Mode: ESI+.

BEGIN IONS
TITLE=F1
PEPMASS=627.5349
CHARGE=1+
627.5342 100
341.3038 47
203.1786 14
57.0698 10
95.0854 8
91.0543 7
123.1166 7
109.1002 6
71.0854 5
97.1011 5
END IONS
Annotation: Ion formula probably C41H71O4+.
Peaks: 57.0698 C4H9+; 71.0854 C5H11+; 91.0543 C7H7+; 95.0854 C7H11+; 97.1011 C7H13+; 109.1002 C8H13+; 123.1166 C9H15+; 203.1786 C15H23+; 341.3038 C21H41O3+; 627.5342 C41H71O4+ precursor

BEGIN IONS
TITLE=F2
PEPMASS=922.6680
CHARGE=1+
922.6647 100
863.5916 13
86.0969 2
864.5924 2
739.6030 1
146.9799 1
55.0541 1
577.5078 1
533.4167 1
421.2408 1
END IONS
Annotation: Precursor loses C3H9N to 863.5916. Fragments with one fitting formula: 86.0969 C5H12N+, 55.0541 C4H7+. Possible markers: 86.0969 (leucine or isoleucine immonium).

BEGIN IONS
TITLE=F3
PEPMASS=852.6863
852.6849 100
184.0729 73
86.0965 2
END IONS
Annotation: C50H95NO7P+; most likely C50H94NO7P as [M+H]+. No structure assigned.
Peaks: 184.0729 C5H15NO4P+; 852.6849 C50H95NO7P+ precursor

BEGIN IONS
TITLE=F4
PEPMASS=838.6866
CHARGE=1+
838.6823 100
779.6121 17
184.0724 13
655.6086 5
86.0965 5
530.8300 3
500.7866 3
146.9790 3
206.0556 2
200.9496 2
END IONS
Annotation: Precursor loses C3H9N to 779.6121. Fragments with one fitting formula: 86.0965 C5H12N+.

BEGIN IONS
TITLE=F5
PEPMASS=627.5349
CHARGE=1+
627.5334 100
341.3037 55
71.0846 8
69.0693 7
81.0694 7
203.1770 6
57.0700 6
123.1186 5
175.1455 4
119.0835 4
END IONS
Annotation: Ion formula probably C41H71O4+.
Peaks: 57.0700 C4H9+; 69.0693 C5H9+; 71.0846 C5H11+; 81.0694 C6H9+; 341.3037 C21H41O3+; 627.5334 C41H71O4+ precursor

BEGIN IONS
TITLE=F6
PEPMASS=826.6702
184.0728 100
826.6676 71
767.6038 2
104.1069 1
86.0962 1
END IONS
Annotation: C48H93NO7P+; most likely C48H92NO7P as [M+H]+. No structure assigned.
Peaks: 184.0728 C5H15NO4P+; 826.6676 C48H93NO7P+ precursor

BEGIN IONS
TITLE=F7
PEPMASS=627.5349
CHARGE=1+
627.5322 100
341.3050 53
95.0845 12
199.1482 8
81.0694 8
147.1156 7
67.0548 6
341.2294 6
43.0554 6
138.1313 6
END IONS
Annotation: Ion formula probably C41H71O4+.
Peaks: 67.0548 C5H7+; 81.0694 C6H9+; 95.0845 C7H11+; 147.1156 C11H15+; 199.1482 C15H19+; 341.3050 C21H41O3+; 627.5322 C41H71O4+ precursor

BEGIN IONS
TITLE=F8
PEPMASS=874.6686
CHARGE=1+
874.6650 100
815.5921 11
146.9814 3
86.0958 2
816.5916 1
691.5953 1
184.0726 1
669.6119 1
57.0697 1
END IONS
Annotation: Precursor loses C3H9N to 815.5921. Fragments with one fitting formula: 86.0958 C5H12N+, 57.0697 C4H9+.

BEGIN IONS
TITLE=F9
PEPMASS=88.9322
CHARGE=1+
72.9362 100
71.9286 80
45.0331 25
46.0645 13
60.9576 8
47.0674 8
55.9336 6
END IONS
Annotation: Reads as inorganic or metal-containing ion.

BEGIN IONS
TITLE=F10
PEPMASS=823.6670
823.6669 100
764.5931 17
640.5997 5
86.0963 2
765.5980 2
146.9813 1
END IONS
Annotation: C46H93N2NaO6P+; most likely C46H93N2O6P as [M+Na]+. No structure assigned.
Peaks: 86.0963 C5H12N+; 146.9813 C2H5NaO4P+; 764.5931 C43H84NNaO6P+; 823.6669 C46H93N2NaO6P+ precursor

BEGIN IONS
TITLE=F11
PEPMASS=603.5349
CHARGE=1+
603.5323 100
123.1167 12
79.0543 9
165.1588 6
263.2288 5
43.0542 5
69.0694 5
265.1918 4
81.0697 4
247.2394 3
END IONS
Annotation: Composition C39H71O4+; not identified further.

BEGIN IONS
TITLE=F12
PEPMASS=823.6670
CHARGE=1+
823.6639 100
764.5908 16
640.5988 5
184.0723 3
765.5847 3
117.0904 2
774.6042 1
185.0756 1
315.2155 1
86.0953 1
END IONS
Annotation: C46H93N2NaO6P+; most likely C46H93N2O6P as [M+Na]+. No structure assigned.
Peaks: 86.0953 C5H12N+; 117.0904 C6H13O2+; 764.5908 C43H84NNaO6P+; 765.5847 C42H83N2NaO6P+; 823.6639 C46H93N2NaO6P+ precursor

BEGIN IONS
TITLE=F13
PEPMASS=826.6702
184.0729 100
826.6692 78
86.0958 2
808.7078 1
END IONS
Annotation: Probably PC O-40:3, C48H92NO7P, as [M+H]+.
Peaks: 184.0729 C5H15NO4P+; 826.6692 C48H93NO7P+ precursor

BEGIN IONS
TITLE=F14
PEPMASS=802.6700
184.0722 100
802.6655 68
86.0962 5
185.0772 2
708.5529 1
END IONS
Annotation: Probably PC O-38:1, C46H92NO7P, as [M+H]+.
Peaks: 86.0962 C5H12N+; 184.0722 C5H15NO4P+; 802.6655 C46H93NO7P+ precursor

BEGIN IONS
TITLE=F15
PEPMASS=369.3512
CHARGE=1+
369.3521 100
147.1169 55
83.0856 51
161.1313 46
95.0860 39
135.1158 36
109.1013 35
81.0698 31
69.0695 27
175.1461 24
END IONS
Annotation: Tentatively 5-beta-cholestan-3-beta,6-beta-diol, CC(C)CCCC(C)C1CCC2C3CC(O)C4CC(O)CCC4(C)C3CCC12C or a related isomer (C27H48O2, [M+H-2H2O]+). Class: Steroids and steroid derivatives.
Peaks: 69.0695 C5H9+; 81.0698 C6H9+; 83.0856 C6H11+; 95.0860 C7H11+; 109.1013 C8H13+; 135.1158 C10H15+; 147.1169 C11H15+; 161.1313 C12H17+; 369.3521 C27H45+ precursor
Ranked candidates: Cholesterol, CC(C)CCCC(C)C1CCC2C3CC=C4CC(O)CCC4(C)C3CCC12C as [M+H-H2O]+, p=0.30; 5-beta-cholestan-3-beta,6-beta-diol, CC(C)CCCC(C)C1CCC2C3CC(O)C4CC(O)CCC4(C)C3CCC12C as [M+H-2H2O]+, p=0.05; none of these, p=0.65

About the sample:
Organism or sample type: Homo sapiens
MS platform: 6545 Q-TOF LC/MS
Dataset: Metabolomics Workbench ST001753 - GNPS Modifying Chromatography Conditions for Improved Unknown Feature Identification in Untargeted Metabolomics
Tags: GNPS
Accession: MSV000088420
